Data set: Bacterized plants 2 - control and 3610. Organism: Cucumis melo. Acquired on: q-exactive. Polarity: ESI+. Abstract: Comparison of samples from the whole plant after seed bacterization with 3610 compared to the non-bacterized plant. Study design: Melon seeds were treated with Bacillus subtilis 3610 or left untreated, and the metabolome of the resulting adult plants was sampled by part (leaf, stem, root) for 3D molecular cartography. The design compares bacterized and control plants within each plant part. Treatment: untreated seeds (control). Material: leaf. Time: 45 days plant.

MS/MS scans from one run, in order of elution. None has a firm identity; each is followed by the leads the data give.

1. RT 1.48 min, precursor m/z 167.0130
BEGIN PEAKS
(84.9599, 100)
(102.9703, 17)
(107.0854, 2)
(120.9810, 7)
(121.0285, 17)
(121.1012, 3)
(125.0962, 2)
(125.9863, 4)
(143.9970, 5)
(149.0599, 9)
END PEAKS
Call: Reads as inorganic or metal-containing ion. This scan alone may not settle the call.

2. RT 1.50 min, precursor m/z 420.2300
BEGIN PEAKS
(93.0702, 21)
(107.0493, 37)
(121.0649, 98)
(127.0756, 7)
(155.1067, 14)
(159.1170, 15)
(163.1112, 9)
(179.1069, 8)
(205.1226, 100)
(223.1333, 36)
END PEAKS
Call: Low-mass fragments fit 159.1170 C12H15+, 155.1067 C9H15O2+, 127.0756 C7H11O2+, 121.0649 C8H9O+, 107.0493 C7H7O+, 93.0702 C7H9+. Ranked ion formulas (unconfirmed): C23H35NO4P+ (score 0.26, explains 100%).

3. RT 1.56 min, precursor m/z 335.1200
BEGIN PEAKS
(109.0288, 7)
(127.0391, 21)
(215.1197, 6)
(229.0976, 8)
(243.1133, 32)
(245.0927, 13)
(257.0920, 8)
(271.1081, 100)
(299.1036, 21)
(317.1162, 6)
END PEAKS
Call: Low-mass fragments fit 127.0391 C6H7O3+, 109.0288 C6H5O2+. Ranked ion formulas (unconfirmed): C17H17F2N2O3+ (score 0.14, explains 82%).

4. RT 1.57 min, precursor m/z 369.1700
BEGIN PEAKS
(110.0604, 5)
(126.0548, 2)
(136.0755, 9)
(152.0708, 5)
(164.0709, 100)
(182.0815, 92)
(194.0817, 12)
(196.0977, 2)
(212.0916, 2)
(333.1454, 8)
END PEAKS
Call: Low-mass fragments fit 152.0708 C8H10NO2+, 110.0604 C6H8NO+.

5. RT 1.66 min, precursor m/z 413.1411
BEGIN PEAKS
(120.0657, 18) C4H10NO3+
(136.0619, 100) C5H6N5+ protonated adenine
(162.0412, 99) C6H4N5O+
(251.0932, 2)
(275.8228, 2)
(281.0994, 68) C10H13N6O4+
END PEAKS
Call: [M+H]+ of C15H20N6O8, probably N6-Threonylcarbamoyladenosine, CC(O)C(NC(=O)Nc1ncnc2c1ncn2C1OC(CO)C(O)C1O)C(=O)O.
Possible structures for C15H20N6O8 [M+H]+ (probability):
N6-Threonylcarbamoyladenosine, CC(O)C(NC(=O)Nc1ncnc2c1ncn2C1OC(CO)C(O)C1O)C(=O)O, p=76%
none of these, p=24%

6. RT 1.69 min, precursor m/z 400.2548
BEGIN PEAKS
(117.0911, 41) C6H13O2+
(175.1329, 7) C9H19O3+
(182.0811, 6) C9H12NO3+
(183.0844, 7)
(193.1437, 100) C9H21O4+
(194.0815, 15) C10H12NO3+
(195.0847, 16)
(212.0919, 12) C10H14NO4+
(213.0956, 13)
(272.1106, 5)
END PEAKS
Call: Ion formula probably C17H38NO9+.

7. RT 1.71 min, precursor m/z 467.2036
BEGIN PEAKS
(138.0916, 32) C8H12NO+
(140.0710, 19) C7H10NO2+
(166.0867, 51) C9H12NO2+
(241.1338, 11) C15H17N2O+
(246.1125, 18) C14H16NO3+
(260.1284, 35) C15H18NO3+
(269.1285, 65) C16H17N2O2+
(287.1379, 21) C16H19N2O3+
(288.1242, 14) C16H18NO4+
(305.1493, 100) C16H21N2O4+
END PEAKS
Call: Ion formula probably C22H31N2O9+.

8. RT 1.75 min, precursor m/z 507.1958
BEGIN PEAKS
(78.8921, 2)
(163.0612, 3) C6H11O5+
(170.0581, 3) C9H9NNaO+
(203.0528, 5) C6H12NaO6+
(285.1224, 2)
(327.1351, 3)
(401.2112, 2)
(471.1719, 16)
(489.1824, 21) C22H30N2NaO9+ (H2O lost)
(507.1954, 100) C22H32N2NaO10+ (precursor)
END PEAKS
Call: Likely formula C22H32N2O10 ([M+Na]+, ion C22H32N2NaO10+).

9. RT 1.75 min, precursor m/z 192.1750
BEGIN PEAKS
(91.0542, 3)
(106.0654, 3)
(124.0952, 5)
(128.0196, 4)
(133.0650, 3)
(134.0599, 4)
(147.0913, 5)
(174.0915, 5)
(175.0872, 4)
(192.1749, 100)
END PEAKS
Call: Ion formula probably C13H22N+. Another ion of the same compound would help confirm this.

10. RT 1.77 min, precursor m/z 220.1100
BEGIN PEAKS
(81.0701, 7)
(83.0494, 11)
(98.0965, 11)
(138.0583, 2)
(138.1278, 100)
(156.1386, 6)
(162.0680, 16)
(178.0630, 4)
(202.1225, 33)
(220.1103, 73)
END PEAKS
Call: Low-mass fragments fit 156.1386 C9H18NO+, 138.1278 C9H16N+, 98.0965 C6H12N+, 83.0494 C5H7O+, 81.0701 C6H9+.

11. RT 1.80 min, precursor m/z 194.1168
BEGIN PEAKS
(98.0602, 6) C5H8NO+ (C6H8O lost)
(100.0757, 2) C5H10NO+ (C6H6O lost)
(107.0492, 5) C7H7O+ (C4H9NO lost)
(135.0441, 46) C8H7O2+ (C3H9N lost)
(135.0917, 6)
(149.1075, 11)
(176.0903, 1)
(176.1070, 3) C11H14NO+ (H2O lost)
(177.1025, 22)
(194.1175, 100) C11H16NO2+ (precursor)
END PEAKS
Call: Likely formula C11H15NO2 ([M+H]+, ion C11H16NO2+). This scan alone may not settle the call.
Possible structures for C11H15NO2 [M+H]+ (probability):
2-phenyl-2-(propylamino)acetic acid, CCCNC(C(=O)O)c1ccccc1, p=13%
2-phenyl-2-(trimethylazaniumyl)acetate, C[N+](C)(C)C(C(=O)[O-])c1ccccc1, p=6%
none of these, p=81%

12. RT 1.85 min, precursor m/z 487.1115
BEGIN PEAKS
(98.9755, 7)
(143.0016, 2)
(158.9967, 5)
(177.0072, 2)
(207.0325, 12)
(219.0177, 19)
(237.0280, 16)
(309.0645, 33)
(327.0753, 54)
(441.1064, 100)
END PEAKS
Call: Reads as metal adduct ion.

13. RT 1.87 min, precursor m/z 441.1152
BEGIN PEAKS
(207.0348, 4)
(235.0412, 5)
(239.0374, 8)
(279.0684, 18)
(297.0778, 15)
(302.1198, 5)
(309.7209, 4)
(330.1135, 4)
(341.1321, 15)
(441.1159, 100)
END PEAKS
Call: Ion formula probably C21H22NaO9+. This scan alone may not settle the call.

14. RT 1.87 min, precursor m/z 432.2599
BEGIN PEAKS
(85.0285, 45) C4H5O2+
(109.1014, 6) C8H13+
(123.1169, 100) C9H15+
(147.1167, 17) C11H15+
(149.0961, 11) C10H13O+
(189.1274, 32) C13H17O+
(207.1382, 73) C13H19O2+
(218.1034, 4) C9H16NO5+
(225.1487, 18) C13H21O3+
(235.1329, 13) C14H19O3+
END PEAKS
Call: Likely formula C21H34O8 ([M+NH4]+, ion C21H38NO8+).

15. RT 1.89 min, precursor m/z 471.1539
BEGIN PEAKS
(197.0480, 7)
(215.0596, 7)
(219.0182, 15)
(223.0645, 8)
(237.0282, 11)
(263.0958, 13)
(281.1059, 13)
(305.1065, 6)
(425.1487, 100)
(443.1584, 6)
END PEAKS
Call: Losses from the precursor: CH2O2 to 425.1487.

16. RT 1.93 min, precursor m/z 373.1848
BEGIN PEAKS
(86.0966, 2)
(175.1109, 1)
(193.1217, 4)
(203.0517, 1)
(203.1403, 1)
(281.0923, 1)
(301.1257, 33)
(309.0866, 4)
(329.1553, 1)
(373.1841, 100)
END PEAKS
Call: Losses from the precursor: C6H12O6 to 193.1217. Low-mass fragments fit 86.0966 C5H12N+.

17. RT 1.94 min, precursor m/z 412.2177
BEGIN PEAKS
(85.0286, 27) C4H5O2+
(97.0285, 18) C5H5O2+
(115.0391, 11) C5H7O3+
(121.0285, 100) C7H5O2+
(127.0391, 14) C6H7O3+
(130.0864, 7)
(133.0496, 13) C5H9O4+
(145.0497, 22) C6H9O4+
(163.0601, 5) C6H11O5+
(259.0822, 3)
END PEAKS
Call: Tentatively 3-Hexenylvicianoside, CCC=CCCOC1OC(COC2OCC(O)C(O)C2O)C(O)C(O)C1O or a related isomer (C17H30O10, [M+NH4]+).

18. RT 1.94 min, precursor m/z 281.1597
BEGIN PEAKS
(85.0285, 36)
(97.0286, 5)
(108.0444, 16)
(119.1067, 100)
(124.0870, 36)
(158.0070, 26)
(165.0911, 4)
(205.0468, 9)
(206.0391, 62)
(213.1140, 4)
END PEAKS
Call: Ion formula probably C12H25O7+.

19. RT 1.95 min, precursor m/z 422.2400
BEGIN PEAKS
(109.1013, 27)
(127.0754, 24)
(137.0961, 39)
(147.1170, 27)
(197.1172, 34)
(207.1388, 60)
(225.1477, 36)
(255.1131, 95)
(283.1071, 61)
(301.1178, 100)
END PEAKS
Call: Low-mass fragments fit 147.1170 C11H15+, 137.0961 C9H13O+, 127.0754 C7H11O2+, 109.1013 C8H13+.

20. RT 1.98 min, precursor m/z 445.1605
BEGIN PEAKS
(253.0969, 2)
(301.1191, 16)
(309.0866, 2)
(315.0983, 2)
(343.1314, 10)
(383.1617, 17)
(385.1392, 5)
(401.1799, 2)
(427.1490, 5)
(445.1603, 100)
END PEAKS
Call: Reads as metal adduct ion.

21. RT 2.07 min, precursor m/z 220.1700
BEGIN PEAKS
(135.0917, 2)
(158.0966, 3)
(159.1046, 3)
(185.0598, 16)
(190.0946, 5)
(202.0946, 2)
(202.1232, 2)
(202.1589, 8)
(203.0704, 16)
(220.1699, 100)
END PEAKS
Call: Ion formula probably C14H22NO+.

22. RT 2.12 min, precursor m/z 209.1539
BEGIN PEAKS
(83.0493, 48) C5H7O+
(107.0855, 33) C8H11+
(109.0649, 27) C7H9O+
(121.1012, 29) C9H13+ (C4H8O2 lost)
(133.1012, 31) C10H13+ (C3H8O2 lost)
(151.1115, 44) C10H15O+ (C3H6O lost)
(164.1267, 36)
(167.1430, 72) C11H19O+ (C2H2O lost)
(192.1212, 100)
(209.1533, 58) C13H21O2+ (precursor)
END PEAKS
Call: The ion is C13H21O2+.

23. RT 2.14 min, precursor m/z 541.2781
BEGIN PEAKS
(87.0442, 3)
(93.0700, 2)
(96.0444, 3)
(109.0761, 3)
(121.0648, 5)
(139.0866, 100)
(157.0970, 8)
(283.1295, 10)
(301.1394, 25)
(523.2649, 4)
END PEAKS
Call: Low-mass fragments fit 139.0866 C7H11N2O+. Ranked ion formulas (unconfirmed): C26H41N2O10+ (score 0.15, explains 100%).

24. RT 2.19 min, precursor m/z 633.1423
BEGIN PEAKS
(321.0376, 6) C16H10NaO6+
(351.0451, 4)
(381.0590, 4)
(417.0577, 1)
(435.0707, 5) C21H16NaO9+
(453.0797, 31) C21H18NaO10+
(471.0899, 17) C21H20NaO11+
(513.1006, 7) C23H22NaO12+
(615.1353, 1)
(633.1429, 100) C27H30NaO16+ (precursor)
END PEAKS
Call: Tentatively Lutonarin, O=c1cc(-c2ccc(O)c(O)c2)oc2cc(OC3OC(CO)C(O)C(O)C3O)c(C3OC(CO)C(O)C(O)C3O)c(O)c12 or a related isomer (C27H30O16, [M+Na]+).
Possible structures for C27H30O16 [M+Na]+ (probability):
Lutonarin, O=c1cc(-c2ccc(O)c(O)c2)oc2cc(OC3OC(CO)C(O)C(O)C3O)c(C3OC(CO)C(O)C(O)C3O)c(O)c12, p=20%
Meloside L, O=c1cc(-c2ccc(O)c(O)c2)oc2cc(O)c(C3OC(CO)C(O)C(O)C3OC3OC(CO)C(O)C(O)C3O)c(O)c12, p=6%
2''-O-Galactopyranosylorientin, O=c1cc(-c2ccc(O)c(O)c2)oc2c(C3OC(CO)C(O)C(O)C3OC3OC(CO)C(O)C(O)C3O)c(O)cc(O)c12, p=4%
none of these, p=70%

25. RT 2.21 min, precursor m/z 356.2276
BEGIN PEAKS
(89.0598, 19) C4H9O2+
(101.0960, 6) C6H13O+
(107.0703, 30) C4H11O3+
(163.1330, 100) C8H19O3+
(356.2273, 8) C15H34NO8+ (precursor)
END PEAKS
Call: Ion formula probably C15H34NO8+.

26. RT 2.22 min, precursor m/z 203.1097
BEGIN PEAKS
(84.9596, 5)
(85.0107, 5) C4H5S+
(109.1013, 7) C8H13+ (C2H6O2S lost)
(127.0577, 8) C7H11S+ (C3H8O2 lost)
(135.1167, 5) C10H15+ (H4O2S lost)
(151.1117, 7) C10H15O+ (H4OS lost)
(153.1275, 100) C10H17O+ (H2OS lost)
(162.0072, 5)
(185.0991, 12) C10H17OS+ (H2O lost)
(203.1098, 94) C10H19O2S+ (precursor)
END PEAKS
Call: Ion formula probably C10H19O2S+. The call may need more than this one scan.

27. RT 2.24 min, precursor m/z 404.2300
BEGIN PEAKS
(107.0856, 100) C8H11+
(133.0650, 21) C9H9O+
(133.1011, 18) C10H13+
(137.0962, 22) C9H13O+
(147.1168, 24) C11H15+
(189.1276, 62) C13H17O+
(191.1431, 80) C13H19O+
(197.1172, 31) C11H17O3+
(207.1381, 83) C13H19O2+
(225.1490, 33) C13H21O3+
END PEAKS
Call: Likely formula C19H30O8 ([M+NH4]+, ion C19H34NO8+).

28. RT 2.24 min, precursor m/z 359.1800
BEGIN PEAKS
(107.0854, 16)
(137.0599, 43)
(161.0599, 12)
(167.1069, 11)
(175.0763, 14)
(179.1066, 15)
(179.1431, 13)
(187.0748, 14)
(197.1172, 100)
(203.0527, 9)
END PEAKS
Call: Low-mass fragments fit 107.0854 C8H11+.

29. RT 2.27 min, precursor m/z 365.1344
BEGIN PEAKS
(245.0922, 33) C13H13N2O3+
(259.1075, 8) C14H15N2O3+
(263.1030, 30) C13H15N2O4+
(287.1019, 18) C15H15N2O4+ (C2H6O3 lost)
(291.0991, 13) C14H15N2O5+ (C3H6O2 lost)
(305.1128, 100) C15H17N2O5+ (C2H4O2 lost)
(315.0953, 3)
(323.1236, 34) C15H19N2O6+ (C2H2O lost)
(333.1078, 27) C16H17N2O6+ (CH4O lost)
(365.1335, 72) C17H21N2O7+ (precursor)
END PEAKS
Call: Likely formula C17H20N2O7 ([M+H]+, ion C17H21N2O7+).

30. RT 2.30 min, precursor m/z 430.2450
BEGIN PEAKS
(87.0441, 6) C4H7O2+
(109.0649, 5) C7H9O+
(121.0649, 7) C8H9O+
(137.0961, 34) C9H13O+
(149.0600, 4) C9H9O2+
(163.1116, 4)
(205.1223, 7) C13H17O2+
(207.1379, 3)
(223.1330, 100) C13H19O3+
(233.1175, 5) C14H17O3+
END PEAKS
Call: Ion formula probably C21H36NO8+.

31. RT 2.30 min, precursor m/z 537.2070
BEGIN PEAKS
(148.0395, 13) C8H6NO2+
(166.0863, 21) C9H12NO2+
(172.0394, 10) C10H6NO2+
(204.0658, 100) C11H10NO3+
(255.1132, 10) C15H15N2O2+
(273.1234, 14) C15H17N2O3+
(283.1075, 12) C16H15N2O3+
(301.1181, 81) C16H17N2O4+
(343.1303, 34) C18H19N2O5+
(357.1439, 14) C19H21N2O5+
END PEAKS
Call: Likely formula C25H32N2O11 ([M+H]+, ion C25H33N2O11+).

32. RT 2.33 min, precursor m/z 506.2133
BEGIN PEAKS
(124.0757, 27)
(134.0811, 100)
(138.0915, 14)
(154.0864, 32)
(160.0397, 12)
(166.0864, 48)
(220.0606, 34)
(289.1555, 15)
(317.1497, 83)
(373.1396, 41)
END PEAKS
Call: Low-mass fragments fit 154.0864 C8H12NO2+, 138.0915 C8H12NO+, 134.0811 C5H12NO3+, 124.0757 C7H10NO+. Ranked ion formulas (unconfirmed): C24H32N3O9+ (score 0.29, explains 100%).

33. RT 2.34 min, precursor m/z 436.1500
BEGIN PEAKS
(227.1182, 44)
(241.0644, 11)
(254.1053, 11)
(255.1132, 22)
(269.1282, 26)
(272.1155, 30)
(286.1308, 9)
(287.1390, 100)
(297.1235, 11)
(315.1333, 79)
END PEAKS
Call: Ranked ion formulas (unconfirmed): C23H22N3O6+ (score 0.83, explains 100%). The first would be C23H21N3O6 as [M+H]+. Assuming C23H22N3O6+: main product ions: 315.1333 C17H19N2O4+, 297.1235 C17H17N2O3+, 269.1282 C16H17N2O2+, 255.1132 C15H15N2O2+, 227.1182 C14H15N2O+.

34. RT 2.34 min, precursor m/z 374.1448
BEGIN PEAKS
(85.0285, 24) C4H5O2+
(91.0543, 44) C7H7+
(97.0285, 10) C5H5O2+
(105.0183, 21) C3H5O4+
(109.0285, 10) C6H5O2+
(127.0390, 23) C6H7O3+
(145.0497, 11) C6H9O4+
(159.1170, 44) C12H15+
(177.1275, 100) C12H17O+
(195.1017, 9) C11H15O3+
END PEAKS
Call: Tentatively O=C(O)CC(=O)OCC1OC(OCc2ccccc2)C(O)C(O)C1O or a related isomer (C16H20O9, [M+NH4]+).
Possible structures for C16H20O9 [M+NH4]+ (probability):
O=C(O)CC(=O)OCC1OC(OCc2ccccc2)C(O)C(O)C1O, p=64%
none of these, p=36%
